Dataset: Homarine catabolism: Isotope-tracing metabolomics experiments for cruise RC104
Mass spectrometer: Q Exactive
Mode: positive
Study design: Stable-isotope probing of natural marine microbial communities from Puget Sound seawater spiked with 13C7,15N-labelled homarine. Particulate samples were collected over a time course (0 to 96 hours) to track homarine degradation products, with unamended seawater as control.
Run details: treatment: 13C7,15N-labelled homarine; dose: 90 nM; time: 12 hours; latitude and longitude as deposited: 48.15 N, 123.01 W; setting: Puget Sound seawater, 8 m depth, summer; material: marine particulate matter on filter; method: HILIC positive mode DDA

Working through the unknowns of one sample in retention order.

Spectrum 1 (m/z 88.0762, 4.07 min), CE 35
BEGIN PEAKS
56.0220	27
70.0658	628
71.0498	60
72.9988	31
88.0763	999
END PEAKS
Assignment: C4H10NO+; most likely C4H9NO as [M+H]+. No structure assigned.
Fragment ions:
  88.0763 C4H10NO+ (precursor)
  71.0498 C4H7O+ (loss of NH3)
  70.0658 C4H8N+ (loss of H2O)
Chance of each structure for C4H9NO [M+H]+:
  6% 3-aminobut-3-en-2-ol, C=C(N)C(C)O
  4% 1-aminobut-3-en-1-ol, C=CCC(N)O
  4% 2-methylazetidin-2-ol, CC1(O)CCN1
  86% not listed

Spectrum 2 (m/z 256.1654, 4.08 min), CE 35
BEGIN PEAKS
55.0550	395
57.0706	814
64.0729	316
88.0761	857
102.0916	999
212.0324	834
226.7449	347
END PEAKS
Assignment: Tentative composition C12H22N3O3+. The spectrum may be mixed.
Fragment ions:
  102.0916 C5H12NO+ (loss of C7H10N2O2)
  88.0761 C4H10NO+ (loss of C8H12N2O2)
  57.0706 C4H9+ (loss of C8H13N3O3)
  55.0550 C4H7+

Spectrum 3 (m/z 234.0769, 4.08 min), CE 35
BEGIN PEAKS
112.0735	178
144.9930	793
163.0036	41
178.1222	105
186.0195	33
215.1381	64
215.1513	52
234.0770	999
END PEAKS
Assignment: Tentatively C[N+](C)(CCO)CCCS(=O)(=O)[O-] (C7H17NO4S, [M+Na]+).
Fragment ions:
  234.0770 C7H17NNaO4S+ (precursor)
  163.0036 C3H8NaO4S+ (loss of C4H9N)
  144.9930 C3H6NaO3S+ (loss of C4H11NO)
  112.0735 C4H11NNaO+ (loss of C3H6O3S)
Chance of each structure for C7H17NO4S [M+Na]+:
  54% C[N+](C)(CCO)CCCS(=O)(=O)[O-]
  46% not listed

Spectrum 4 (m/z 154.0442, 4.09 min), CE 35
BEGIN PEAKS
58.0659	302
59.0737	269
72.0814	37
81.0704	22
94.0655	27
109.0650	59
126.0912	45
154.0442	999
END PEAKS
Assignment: Fragments with one fitting formula: 109.0650 C7H9O+, 94.0655 C6H8N+, 81.0704 C6H9+.

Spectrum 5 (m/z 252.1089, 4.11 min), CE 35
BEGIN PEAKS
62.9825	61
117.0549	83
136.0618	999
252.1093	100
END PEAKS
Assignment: Tentatively Deoxyadenosine, Nc1ncnc2c1ncn2C1CC(O)C(CO)O1 (C10H13N5O3, [M+H]+).
Fragment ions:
  252.1093 C10H14N5O3+ (precursor)
  136.0618 C5H6N5+ (loss of C5H8O3)
  117.0549 C5H9O3+ (loss of C5H5N5)
Chance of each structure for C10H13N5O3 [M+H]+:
  56% Deoxyadenosine, Nc1ncnc2c1ncn2C1CC(O)C(CO)O1
  5% 5'-deoxyadenosine, CC1OC(n2cnc3c(N)ncnc32)C(O)C1O
  39% not listed

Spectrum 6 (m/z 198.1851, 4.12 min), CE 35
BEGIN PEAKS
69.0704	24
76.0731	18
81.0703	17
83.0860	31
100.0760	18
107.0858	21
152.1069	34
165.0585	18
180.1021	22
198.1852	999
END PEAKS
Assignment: The ion is C12H24NO+. The spectrum may be mixed.

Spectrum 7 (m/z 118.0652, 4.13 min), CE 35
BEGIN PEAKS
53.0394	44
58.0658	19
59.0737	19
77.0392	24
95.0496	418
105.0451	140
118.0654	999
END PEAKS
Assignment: Tentative composition C8H8N+.

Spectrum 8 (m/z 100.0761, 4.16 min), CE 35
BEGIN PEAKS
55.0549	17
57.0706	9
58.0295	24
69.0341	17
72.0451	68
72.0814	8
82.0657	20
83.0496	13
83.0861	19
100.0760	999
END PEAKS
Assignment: C5H10NO+; most likely C5H9NO as [M+H]+. No structure assigned.
Fragment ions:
  100.0760 C5H10NO+ (precursor)
  83.0496 C5H7O+ (loss of NH3)
  82.0657 C5H8N+ (loss of H2O)
  72.0814 C4H10N+ (loss of CO)
  72.0451 C3H6NO+ (loss of C2H4)
  69.0341 C4H5O+ (loss of CH5N)
  58.0295 C2H4NO+ (loss of C3H6)
  57.0706 C4H9+ (loss of HNCO)
  55.0549 C4H7+ (loss of CH3NO)
Chance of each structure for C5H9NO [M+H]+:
  16% Butyl isocyanate, CCCCN=C=O
  7% 4-ethylazetidin-2-one, CCC1CC(=O)N1
  77% not listed

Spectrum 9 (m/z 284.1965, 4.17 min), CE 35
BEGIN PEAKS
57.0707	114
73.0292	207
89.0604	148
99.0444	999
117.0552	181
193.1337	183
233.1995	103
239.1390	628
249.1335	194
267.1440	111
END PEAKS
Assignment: Tentative composition C14H26N3O3+. A better scan would help confirm this.
Fragment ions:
  239.1390 C12H19N2O3+ (loss of C2H7N)
  193.1337 C11H17N2O+ (loss of C3H9NO2)
  117.0552 C5H9O3+ (loss of C9H17N3)
  99.0444 C5H7O2+ (loss of C9H19N3O)
  73.0292 C3H5O2+
  57.0707 C4H9+

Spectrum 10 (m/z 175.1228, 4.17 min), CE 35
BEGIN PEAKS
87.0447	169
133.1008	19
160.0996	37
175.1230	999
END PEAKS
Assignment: Tentative composition C11H15N2+. A better scan would help confirm this.

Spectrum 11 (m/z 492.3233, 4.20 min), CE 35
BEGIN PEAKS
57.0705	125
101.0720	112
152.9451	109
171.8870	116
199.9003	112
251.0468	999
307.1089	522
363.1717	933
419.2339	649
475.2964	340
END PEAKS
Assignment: C28H47NO4P+; most likely C28H43O4P as [M+NH4]+. No structure assigned.

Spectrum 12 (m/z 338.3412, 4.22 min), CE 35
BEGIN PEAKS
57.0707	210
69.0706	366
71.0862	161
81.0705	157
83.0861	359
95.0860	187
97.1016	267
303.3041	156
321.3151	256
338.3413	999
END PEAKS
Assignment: Likely the lipid FA 22:1 amide (C22H43NO, [M+H]+).
Fragment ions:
  338.3413 C22H44NO+ (precursor)
  321.3151 C22H41O+ (loss of NH3)
  97.1016 C7H13+
  95.0860 C7H11+
  83.0861 C6H11+
  81.0705 C6H9+
  71.0862 C5H11+
  69.0706 C5H9+
  57.0707 C4H9+

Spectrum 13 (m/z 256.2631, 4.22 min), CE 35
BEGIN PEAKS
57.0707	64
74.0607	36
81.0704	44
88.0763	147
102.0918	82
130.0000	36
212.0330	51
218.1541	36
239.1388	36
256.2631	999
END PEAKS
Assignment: [M+H]+ of C16H33NO; a weak lead is Palmitamide, CCCCCCCCCCCCCCCC(N)=O or something close to it. The spectrum may be mixed.
Fragment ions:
  256.2631 C16H34NO+ (precursor)
  102.0918 C5H12NO+ (loss of C11H22)
  88.0763 C4H10NO+ (loss of C12H24)
  81.0704 C6H9+ (loss of C10H25NO)
  74.0607 C3H8NO+ (loss of C13H26)
  57.0707 C4H9+ (loss of C12H25NO)
Chance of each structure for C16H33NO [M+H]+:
  39% Palmitamide, CCCCCCCCCCCCCCCC(N)=O
  61% not listed

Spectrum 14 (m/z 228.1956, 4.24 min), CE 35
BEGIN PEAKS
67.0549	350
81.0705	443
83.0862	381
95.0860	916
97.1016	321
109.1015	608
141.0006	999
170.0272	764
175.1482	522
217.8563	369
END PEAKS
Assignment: The ion is C13H26NO2+.
Fragment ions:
  175.1482 C13H19+ (loss of 2 H2O + NH3)
  109.1015 C8H13+ (loss of C5H13NO2)
  97.1016 C7H13+ (loss of C6H13NO2)
  95.0860 C7H11+ (loss of C6H15NO2)
  83.0862 C6H11+ (loss of C7H15NO2)
  81.0705 C6H9+ (loss of C7H17NO2)
  67.0549 C5H7+ (loss of C8H19NO2)

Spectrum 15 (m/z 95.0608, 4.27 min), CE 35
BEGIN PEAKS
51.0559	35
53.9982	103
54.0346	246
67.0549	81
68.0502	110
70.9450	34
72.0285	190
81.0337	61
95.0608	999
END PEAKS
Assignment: Precursor loses HCN to 68.0502.
